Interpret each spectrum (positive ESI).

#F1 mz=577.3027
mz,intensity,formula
100.0757,47,C5H10NO+
140.0703,92,C7H10NO2+
148.0756,92,C9H10NO+
164.0705,87,C9H10NO2+
166.0860,43,C9H12NO2+
287.1385,77,C16H19N2O3+
311.1384,95,C18H19N2O3+
312.1433,39,
313.1532,100,C18H21N2O3+
452.2171,77,C25H30N3O5+
Interpretation: Ion formula probably C32H41N4O6+. Confidence 0.56. RT 3.3 min.

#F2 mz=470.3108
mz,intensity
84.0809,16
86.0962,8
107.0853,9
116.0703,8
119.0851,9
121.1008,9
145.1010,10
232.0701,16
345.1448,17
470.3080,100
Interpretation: Small ions: 145.1010 C11H13+, 121.1008 C9H13+, 119.0851 C9H11+, 116.0703 C5H10NO2+, 107.0853 C8H11+, 86.0962 C5H12N+, 84.0809 C5H10N+. RT 3.3 min.

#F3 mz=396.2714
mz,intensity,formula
70.0654,2,C4H8N+
72.0811,3,C4H10N+
81.0701,2,C6H9+
84.0810,3,C5H10N+
238.1413,2,C11H21NNaO3+
361.2862,2,
377.2310,1,
379.2473,2,C20H36NaO5+
379.2959,2,
396.2728,100,precursor
Interpretation: Ion formula probably C20H39NNaO5+. Another ion of the same compound would help confirm this. Confidence 0.71. RT 3.3 min.

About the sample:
Species: Mus musculus
MS platform: Q Exactive
Run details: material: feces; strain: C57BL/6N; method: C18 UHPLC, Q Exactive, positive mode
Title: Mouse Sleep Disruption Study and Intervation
